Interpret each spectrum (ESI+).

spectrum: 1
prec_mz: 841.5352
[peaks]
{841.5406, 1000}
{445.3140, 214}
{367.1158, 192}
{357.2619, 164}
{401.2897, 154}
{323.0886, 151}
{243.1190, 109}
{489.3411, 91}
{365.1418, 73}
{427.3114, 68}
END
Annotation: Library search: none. No confident formula. Elutes at 7.9 min.

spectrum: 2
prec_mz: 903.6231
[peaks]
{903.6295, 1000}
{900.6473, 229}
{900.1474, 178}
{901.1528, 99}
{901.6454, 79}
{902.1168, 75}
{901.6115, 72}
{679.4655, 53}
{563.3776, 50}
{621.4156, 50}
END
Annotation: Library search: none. No confident formula. Elutes at 9.4 min.

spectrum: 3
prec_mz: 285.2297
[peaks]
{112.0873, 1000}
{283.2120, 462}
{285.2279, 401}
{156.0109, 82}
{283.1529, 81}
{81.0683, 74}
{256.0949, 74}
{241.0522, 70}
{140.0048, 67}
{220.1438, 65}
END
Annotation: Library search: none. No confident formula. Fragments with one fitting formula: 112.0873 C5H10N3+. Elutes at 2.7 min.

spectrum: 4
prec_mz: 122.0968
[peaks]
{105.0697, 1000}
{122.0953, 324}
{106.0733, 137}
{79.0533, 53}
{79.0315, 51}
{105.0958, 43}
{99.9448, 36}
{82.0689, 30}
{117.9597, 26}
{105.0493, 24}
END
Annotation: Ion formula C8H12N+; adduct and structure open. Class: Benzene and substituted derivatives. A better scan would help confirm this. Estimated probability 0.94. Elutes at 0.7 min.
Assigned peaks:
  79.0533 = C6H7+
  105.0697 = C8H9+
  122.0953 = C8H12N+ precursor

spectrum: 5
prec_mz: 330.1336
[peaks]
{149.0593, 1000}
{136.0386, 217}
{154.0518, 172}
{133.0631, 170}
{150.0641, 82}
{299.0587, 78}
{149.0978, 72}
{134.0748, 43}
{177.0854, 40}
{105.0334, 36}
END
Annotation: Likely formula C18H19NO5 ([M+H]+, ion C18H20NO5+). Estimated probability 0.79. Elutes at 3.6 min.
Assigned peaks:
  136.0386 = C7H6NO2+
  149.0593 = C9H9O2+

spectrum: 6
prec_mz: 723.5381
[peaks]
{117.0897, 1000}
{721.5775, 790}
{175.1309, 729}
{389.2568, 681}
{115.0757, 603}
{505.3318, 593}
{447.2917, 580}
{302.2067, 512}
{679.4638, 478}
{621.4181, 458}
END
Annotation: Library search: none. No confident formula. Fragments with one fitting formula: 115.0757 C6H11O2+. Elutes at 8.3 min.

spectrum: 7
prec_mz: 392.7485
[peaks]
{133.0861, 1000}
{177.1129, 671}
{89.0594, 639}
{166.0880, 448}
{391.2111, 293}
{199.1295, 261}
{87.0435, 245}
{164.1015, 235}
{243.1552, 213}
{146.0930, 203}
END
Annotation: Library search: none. No confident formula. Fragments with one fitting formula: 133.0861 C6H13O3+, 89.0594 C4H9O2+. Elutes at 3.1 min.

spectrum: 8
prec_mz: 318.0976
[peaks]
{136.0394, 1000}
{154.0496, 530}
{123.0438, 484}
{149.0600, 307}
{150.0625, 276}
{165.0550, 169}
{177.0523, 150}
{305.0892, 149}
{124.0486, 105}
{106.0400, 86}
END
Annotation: Likely formula C16H15NO6 ([M+H]+, ion C16H16NO6+). Class: Benzene and substituted derivatives. Estimated probability 0.79. Elutes at 2.7 min.
Assigned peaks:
  123.0438 = C7H7O2+
  136.0394 = C7H6NO2+
  149.0600 = C9H9O2+
  154.0496 = C7H8NO3+
  165.0550 = C9H9O3+
  305.0892 = C15H15NO6+•
Possible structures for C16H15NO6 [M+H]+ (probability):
  O=C(CCc1ccc(O)c(O)c1)Nc1ccc(O)cc1C(=O)O 0.21
  none of these 0.79

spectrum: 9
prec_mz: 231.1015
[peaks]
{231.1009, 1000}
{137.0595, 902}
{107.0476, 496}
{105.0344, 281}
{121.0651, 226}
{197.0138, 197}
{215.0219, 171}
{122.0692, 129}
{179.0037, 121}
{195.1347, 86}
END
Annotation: Likely formula C14H14O3 ([M+H]+, ion C14H15O3+). Estimated probability 0.90. Elutes at 3.2 min.
Assigned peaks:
  105.0344 = C7H5O+
  121.0651 = C8H9O+
  137.0595 = C8H9O2+
  231.1009 = C14H15O3+ precursor
Possible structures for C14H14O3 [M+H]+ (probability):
  Dihydroresveratrol, Oc1ccc(CCc2cc(O)cc(O)c2)cc1 0.26
  none of these 0.74

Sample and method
Sample origin: Homo sapiens
Instrument: maXis
Preparation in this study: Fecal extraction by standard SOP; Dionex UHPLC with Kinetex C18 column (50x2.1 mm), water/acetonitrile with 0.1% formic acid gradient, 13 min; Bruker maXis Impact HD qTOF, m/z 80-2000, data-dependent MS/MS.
Material: feces
Data set: Danone fermentation study
